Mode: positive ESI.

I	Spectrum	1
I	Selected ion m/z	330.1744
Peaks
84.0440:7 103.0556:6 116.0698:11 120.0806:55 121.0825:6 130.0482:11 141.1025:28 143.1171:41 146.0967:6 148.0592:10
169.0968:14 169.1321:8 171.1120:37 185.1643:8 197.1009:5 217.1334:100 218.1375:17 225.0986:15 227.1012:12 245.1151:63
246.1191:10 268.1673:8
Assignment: Fragments with one fitting formula: 146.0967 C10H12N+, 120.0806 C8H10N+, 116.0698 C5H10NO2+, 84.0440 C4H6NO+. Possible markers: 120.0806 (phenylalanine immonium). Retention time: 3.7 min.

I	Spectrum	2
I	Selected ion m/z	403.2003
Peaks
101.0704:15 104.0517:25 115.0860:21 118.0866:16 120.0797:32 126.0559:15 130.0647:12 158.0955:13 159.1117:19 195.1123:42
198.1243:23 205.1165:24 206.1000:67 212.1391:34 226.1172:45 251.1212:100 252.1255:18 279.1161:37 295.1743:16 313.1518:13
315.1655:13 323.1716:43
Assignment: Fragments with one fitting formula: 130.0647 C9H8N+, 126.0559 C6H8NO2+, 118.0866 C5H12NO2+, 115.0860 C5H11N2O+, 101.0704 C4H9N2O+. Retention time: 3.7 min.

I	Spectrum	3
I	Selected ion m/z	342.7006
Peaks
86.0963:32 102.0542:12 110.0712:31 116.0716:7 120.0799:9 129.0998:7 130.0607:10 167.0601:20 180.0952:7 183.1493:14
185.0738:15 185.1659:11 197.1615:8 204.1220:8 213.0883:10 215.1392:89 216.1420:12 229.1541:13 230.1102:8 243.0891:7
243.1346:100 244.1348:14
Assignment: Fragments with one fitting formula: 116.0716 C5H10NO2+, 102.0542 C4H8NO2+, 86.0963 C5H12N+. Possible markers: 86.0963 (leucine or isoleucine immonium). Retention time: 3.7 min.

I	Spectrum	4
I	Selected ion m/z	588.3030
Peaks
120.0809:6 [C8H10N+] 122.0712:4 [C6H8N3+] 166.0858:22 [C9H12NO2+] 169.1333:74 [C9H17N2O+] 170.1369:8 181.0965:16 [C9H13N2O2+] 183.1488:19 [C10H19N2O+] 197.1283:61 [C10H17N2O2+] 198.1303:8 209.0918:24 [C10H13N2O3+]
211.1444:19 [C11H19N2O2+] 229.1549:4 235.1546:12 263.1410:100 264.1446:15 326.1717:50 327.1752:8 351.2029:4 374.1712:8 [C19H24N3O5+] 392.1812:7
473.2876:8 588.3013:21 [C29H42N5O8+ (precursor)]
Assignment: [M+H]+ of C29H41N5O8; probably CC(C)C(NC(=O)C1CCCN1)C(=O)NC(CCC(=O)O)C(=O)N1CCCC1C(=O)NC(Cc1ccccc1)C(=O)O or a near isomer. Confidence 0.78. Retention time: 3.7 min.
Structure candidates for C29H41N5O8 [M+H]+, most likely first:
- CC(C)C(NC(=O)C1CCCN1)C(=O)NC(CCC(=O)O)C(=O)N1CCCC1C(=O)NC(Cc1ccccc1)C(=O)O 0.78
- none of these 0.22

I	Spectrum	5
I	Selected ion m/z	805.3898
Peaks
195.1122:2 226.1176:6 [C10H16N3O3+] 230.1137:2 245.1220:1 251.1208:4 279.1171:6 313.1530:2 315.1656:1 323.1714:6 333.1786:1
376.1706:3 410.2032:3 412.2183:1 428.2134:5 430.2298:11 431.2354:2 509.2739:1 527.2822:100 528.2850:26 529.2870:5
674.3480:1 805.3879:10 [C37H57N8O10S+ (precursor)]
Assignment: Likely formula C37H56N8O10S ([M+H]+, ion C37H57N8O10S+). Confidence 0.86. Retention time: 3.7 min.
Structure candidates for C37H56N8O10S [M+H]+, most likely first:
- CSCCC(N)C(=O)NC(Cc1ccccc1)C(=O)N1CCCC1C(=O)N1CCCC1C(=O)NC(CCC(N)=O)C(=O)NC(CO)C(=O)NC(C(=O)O)C(C)C (in silico) 0.21
- none of these 0.79

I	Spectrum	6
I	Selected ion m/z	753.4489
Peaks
169.1333:7 [C9H17N2O+] 173.1284:6 [C8H17N2O2+] 184.1075:8 [C8H14N3O2+] 201.1234:16 [C9H17N2O3+] 212.1031:49 [C9H14N3O3+] 229.1546:67 [C11H21N2O3+] 230.1583:6 244.1292:100 245.1320:11 310.2137:6
314.2077:9 316.1508:5 338.2077:5 343.1983:7 411.2603:11 413.2044:5 440.2505:88 441.2536:16 510.3288:11 527.2449:8 [C22H35N6O9+]
553.3339:7 753.4498:8 [C35H61N8O10+ (precursor)]
Assignment: Likely formula C35H60N8O10 ([M+H]+, ion C35H61N8O10+). Confidence 0.81. Retention time: 3.8 min.

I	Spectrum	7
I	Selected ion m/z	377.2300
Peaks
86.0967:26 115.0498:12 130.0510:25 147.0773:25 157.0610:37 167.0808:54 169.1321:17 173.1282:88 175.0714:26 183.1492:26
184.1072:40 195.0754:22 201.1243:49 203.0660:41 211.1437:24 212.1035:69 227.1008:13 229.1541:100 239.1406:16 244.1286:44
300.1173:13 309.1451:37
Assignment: Fragments with one fitting formula: 86.0967 C5H12N+. Possible markers: 86.0967 (leucine or isoleucine immonium). Retention time: 3.8 min.

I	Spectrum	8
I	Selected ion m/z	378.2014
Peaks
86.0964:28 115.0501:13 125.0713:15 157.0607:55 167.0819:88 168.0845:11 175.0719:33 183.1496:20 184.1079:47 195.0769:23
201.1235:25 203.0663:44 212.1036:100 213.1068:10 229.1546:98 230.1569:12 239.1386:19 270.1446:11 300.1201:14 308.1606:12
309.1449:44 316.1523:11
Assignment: Probably not a sample metabolite as such: magnesium adduct ion, MgC18H30N2O5+. Confidence 0.60. Retention time: 3.8 min.

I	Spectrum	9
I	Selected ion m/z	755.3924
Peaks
167.0814:6 [C8H11N2O2+] 184.1079:11 [C8H14N3O2+] 195.0762:4 [C9H11N2O3+] 203.0663:3 212.1031:69 [C9H14N3O3+] 213.1056:8 229.1547:100 [C11H21N2O3+] 230.1579:12 309.1496:5 316.1512:9
326.1724:3 343.1980:8 413.2035:6 423.2242:5 440.2508:77 441.2536:20 482.2250:4 510.2210:4 527.2462:10 553.3341:3
738.3675:3 755.3923:11 [C33H55N8O12+ (precursor)]
Assignment: Likely formula C33H54N8O12 ([M+H]+, ion C33H55N8O12+). Confidence 0.86. Retention time: 3.8 min.

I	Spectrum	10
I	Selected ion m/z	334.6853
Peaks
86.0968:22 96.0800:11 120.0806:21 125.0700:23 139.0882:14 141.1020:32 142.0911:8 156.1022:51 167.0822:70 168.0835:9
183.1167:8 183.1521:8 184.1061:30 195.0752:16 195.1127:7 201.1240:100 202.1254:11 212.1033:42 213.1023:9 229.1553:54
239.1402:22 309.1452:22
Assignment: Fragments with one fitting formula: 120.0806 C8H10N+, 86.0968 C5H12N+. Possible markers: 120.0806 (phenylalanine immonium), 86.0968 (leucine or isoleucine immonium). Retention time: 3.8 min.

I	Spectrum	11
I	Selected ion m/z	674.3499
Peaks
120.0803:18 [C8H10N+] 195.1120:5 [C10H15N2O2+] 198.1242:7 [C9H16N3O2+] 217.1333:72 [C13H17N2O+] 218.1369:10 226.1192:33 [C10H16N3O3+] 245.1284:50 [C14H17N2O2+] 246.1320:8 313.1517:9 315.1672:6
323.1709:10 342.1824:6 412.2189:5 430.2296:46 431.2332:9 442.2445:5 470.2415:12 527.2820:100 528.2858:28 529.2850:7
557.2733:7 674.3500:85 [C32H48N7O9+ (precursor)]
Assignment: [M+H]+ of C32H47N7O9; probably CC(C)C(NC(=O)C(CO)NC(=O)C(CCC(N)=O)NC(=O)C1CCCN1C(=O)C1CCCN1C(=O)C(N)Cc1ccccc1)C(=O)O or a near isomer. Likely class: Polypeptides. Confidence 0.74. Retention time: 3.9 min.
Structure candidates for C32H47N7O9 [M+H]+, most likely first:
- CC(C)C(NC(=O)C(CO)NC(=O)C(CCC(N)=O)NC(=O)C1CCCN1C(=O)C1CCCN1C(=O)C(N)Cc1ccccc1)C(=O)O 0.74
- none of these 0.26

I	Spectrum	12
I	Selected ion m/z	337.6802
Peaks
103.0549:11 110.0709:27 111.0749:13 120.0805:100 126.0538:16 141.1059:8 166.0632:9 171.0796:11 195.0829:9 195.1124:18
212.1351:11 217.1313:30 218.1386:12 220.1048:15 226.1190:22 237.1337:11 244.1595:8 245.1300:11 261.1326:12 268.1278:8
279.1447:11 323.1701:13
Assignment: Fragments with one fitting formula: 120.0805 C8H10N+, 103.0549 C8H7+. Possible markers: 120.0805 (phenylalanine immonium). Retention time: 3.9 min.

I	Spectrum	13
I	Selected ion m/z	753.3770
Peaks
115.0862:16 [C5H11N2O+] 198.1239:12 [C9H16N3O2+] 226.1186:100 [C10H16N3O3+] 227.1210:11 258.1089:6 327.1671:7 338.1367:9 355.1617:59 356.1644:13 357.1758:8
375.1890:6 379.1980:9 396.2248:17 454.2292:13 455.2144:25 456.2166:6 472.2405:89 473.2443:25 507.2559:16 508.2592:5
636.2985:21 637.3013:8
Assignment: Likely formula C33H52N8O12 ([M+H]+, ion C33H53N8O12+). Confidence 0.80. Retention time: 3.9 min.

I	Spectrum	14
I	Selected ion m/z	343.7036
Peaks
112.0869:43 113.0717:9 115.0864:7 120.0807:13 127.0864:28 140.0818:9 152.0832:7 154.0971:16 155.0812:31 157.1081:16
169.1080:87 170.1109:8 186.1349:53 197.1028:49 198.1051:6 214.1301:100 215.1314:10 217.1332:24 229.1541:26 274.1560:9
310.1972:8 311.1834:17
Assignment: Fragments with one fitting formula: 120.0807 C8H10N+, 115.0864 C5H11N2O+, 113.0717 C5H9N2O+. Retention time: 3.9 min.

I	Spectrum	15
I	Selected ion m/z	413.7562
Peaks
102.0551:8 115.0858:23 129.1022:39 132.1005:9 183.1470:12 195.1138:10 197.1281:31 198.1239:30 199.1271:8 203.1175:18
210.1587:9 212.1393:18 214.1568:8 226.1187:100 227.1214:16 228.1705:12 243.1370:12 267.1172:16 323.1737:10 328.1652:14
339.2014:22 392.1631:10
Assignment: Fragments with one fitting formula: 115.0858 C5H11N2O+, 102.0551 C4H8NO2+. Retention time: 3.9 min.

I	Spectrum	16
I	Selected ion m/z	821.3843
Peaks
226.1182:5 [C10H16N3O3+] 229.1546:15 [C11H21N2O3+] 230.1129:2 230.1583:2 267.1163:4 295.1107:5 323.1714:9 328.1657:4 392.1634:8 393.1654:2
410.2039:4 428.2140:4 430.2300:8 431.2322:2 509.2701:2 527.2818:100 528.2850:25 529.2872:4 617.2737:3 704.3052:2
757.3866:2 821.3829:17 [C37H57N8O11S+ (precursor)]
Assignment: Likely formula C37H56N8O11S ([M+H]+, ion C37H57N8O11S+). Confidence 0.78. Retention time: 4.0 min.
Structure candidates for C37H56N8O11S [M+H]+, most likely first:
- CC(C)C(NC(=O)C(CO)NC(=O)C(CCC(N)=O)NC(=O)C1CCCN1C(=O)C1CCCN1C(=O)C(Cc1ccccc1)NC(=O)C(N)CCS(C)=O)C(=O)O (in silico) 0.14
- none of these 0.86

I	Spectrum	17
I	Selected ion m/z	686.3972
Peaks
120.0797:5 [C8H10N+] 183.1485:7 [C10H19N2O+] 197.1026:5 205.1178:5 226.1182:8 [C10H16N3O3+] 229.1541:19 [C11H21N2O3+] 230.1139:12 243.1334:5 244.1289:11 266.1257:7
323.1712:5 341.1862:6 344.1770:5 363.1758:6 413.2267:5 430.2501:4 468.2463:5 527.2793:6 542.2654:5 573.3115:13 [C27H41N8O6+]
669.3740:11 [C33H49N8O7+ (loss of NH3)] 686.3968:100 [C33H52N9O7+ (precursor)]
Assignment: Likely formula C33H51N9O7 ([M+H]+, ion C33H52N9O7+). Confidence 0.83. Retention time: 4.0 min.
Structure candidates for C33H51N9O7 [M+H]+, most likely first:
- CCC(C)C(NC(=O)C1CCCN1C(=O)C(Cc1ccccc1)NC(=O)C1CCCN1C(=O)CNC(=O)C(N)CCCNC(=N)N)C(=O)O 0.46
- none of these 0.54

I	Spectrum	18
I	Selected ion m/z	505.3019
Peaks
86.0948:2 110.0682:2 129.1011:1 130.0499:1 136.0757:29 [C8H10NO+] 137.0776:2 156.0777:1 169.1331:1 175.0913:1 183.1484:6 [C10H19N2O+]
198.1233:1 199.1061:1 211.1450:1 226.1203:1 227.1021:1 229.1205:1 229.1546:100 [C11H21N2O3+] 230.1576:10 231.1620:2 244.1355:3
249.1605:13 [C14H21N2O2+] 277.1548:3
Assignment: [M+H]+ of C26H40N4O6; a weak lead is CCC(C)C(NC(=O)C1CCCN1C(=O)C(NC(=O)C(N)Cc1ccc(O)cc1)C(C)CC)C(=O)O or something close to it. Confidence 0.53. Retention time: 4.0 min.
Structure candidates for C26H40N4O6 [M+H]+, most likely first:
- CCC(C)C(NC(=O)C1CCCN1C(=O)C(NC(=O)C(N)Cc1ccc(O)cc1)C(C)CC)C(=O)O 0.38
- CCC(C)C(NC(=O)C1CCCN1C(=O)C(CC(C)C)NC(=O)C(N)Cc1ccc(O)cc1)C(=O)O (in silico) 0.03
- CCC(C)C(NC(=O)C(N)Cc1ccc(O)cc1)C(=O)N1CCCC1C(=O)NC(CC(C)C)C(=O)O (in silico) 0.03
- none of these 0.56

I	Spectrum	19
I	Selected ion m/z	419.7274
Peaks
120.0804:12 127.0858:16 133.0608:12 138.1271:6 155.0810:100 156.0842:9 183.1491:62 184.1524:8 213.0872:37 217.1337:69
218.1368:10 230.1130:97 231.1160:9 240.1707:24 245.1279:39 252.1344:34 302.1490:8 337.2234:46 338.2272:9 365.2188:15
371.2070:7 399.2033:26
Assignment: Fragments with one fitting formula: 138.1271 C9H16N+, 120.0804 C8H10N+. Retention time: 4.0 min.

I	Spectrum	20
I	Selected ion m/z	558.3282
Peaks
98.0596:1 126.0546:4 [C6H8NO2+] 166.0857:2 167.1173:2 171.1489:7 [C9H19N2O+] 195.1126:5 [C10H15N2O2+] 199.1438:4 [C10H19N2O2+] 213.1228:1 263.1389:100 [C14H19N2O3+] 264.1421:16
265.1448:2 360.1917:95 [C19H26N3O4+] 361.1951:22 362.1971:3
Assignment: [M+H]+ of C29H43N5O6; probably CC(C)C(N)C(=O)NC(C(=O)N1CCCC1C(=O)N1CCCC1C(=O)NC(Cc1ccccc1)C(=O)O)C(C)C or a near isomer. Likely class: Polypeptides. Confidence 0.79. Retention time: 4.1 min.
Structure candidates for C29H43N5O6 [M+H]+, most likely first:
- CC(C)C(N)C(=O)NC(C(=O)N1CCCC1C(=O)N1CCCC1C(=O)NC(Cc1ccccc1)C(=O)O)C(C)C 0.79
- none of these 0.21

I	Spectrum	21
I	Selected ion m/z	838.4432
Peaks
155.0814:7 [C7H11N2O2+] 183.1488:9 [C10H19N2O+] 217.1337:7 [C13H17N2O+] 230.1135:29 245.1287:11 [C14H17N2O2+] 252.1339:13 [C12H18N3O3+] 337.2234:53 338.2272:10 365.2184:62 366.2212:11
399.2016:6 440.2495:6 512.2867:4 577.2980:9 581.3444:7 594.3243:100 595.3264:28 596.3298:5 609.3389:29 610.3424:8
741.3922:7 [C36H53N8O9+ (loss of C5H7NO)] 838.4436:100 [C41H60N9O10+ (precursor)]
Assignment: [M+H]+ of C41H59N9O10; a weak lead is CCC(C)C(NC(=O)C1CCCN1C(=O)CNC(=O)C1CCCN1C(=O)C(Cc1ccccc1)NC(=O)C1CCCN1)C(=O)N1CCCC1C(=O)NC(CC(N)=O)C(=O)O or something close to it. Likely class: Peptidomimetics. Confidence 0.52. Retention time: 4.1 min.
Structure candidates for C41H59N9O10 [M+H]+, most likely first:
- CCC(C)C(NC(=O)C1CCCN1C(=O)CNC(=O)C1CCCN1C(=O)C(Cc1ccccc1)NC(=O)C1CCCN1)C(=O)N1CCCC1C(=O)NC(CC(N)=O)C(=O)O 0.52
- CC(C)CC(NC(=O)C1CCCN1C(=O)CNC(=O)C1CCCN1C(=O)C(Cc1ccccc1)NC(=O)C1CCCN1)C(=O)N1CCCC1C(=O)NC(CC(N)=O)C(=O)O (in silico) 0.05
- none of these 0.43

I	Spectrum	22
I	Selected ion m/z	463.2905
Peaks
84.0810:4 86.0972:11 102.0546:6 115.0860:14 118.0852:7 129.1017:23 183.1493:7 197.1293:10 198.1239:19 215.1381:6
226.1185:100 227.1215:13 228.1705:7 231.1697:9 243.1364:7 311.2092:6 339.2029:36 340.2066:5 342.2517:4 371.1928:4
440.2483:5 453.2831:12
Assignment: Fragments with one fitting formula: 118.0852 C5H12NO2+, 115.0860 C5H11N2O+, 102.0546 C4H8NO2+, 86.0972 C5H12N+. Retention time: 4.1 min.

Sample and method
Source: Staphylococcus aureus
Mass spectrometer: impact
Method: positive polarity, MS2
Strain: TCH1516
Medium: CA-MHB
Time: 1.5 h
Dataset: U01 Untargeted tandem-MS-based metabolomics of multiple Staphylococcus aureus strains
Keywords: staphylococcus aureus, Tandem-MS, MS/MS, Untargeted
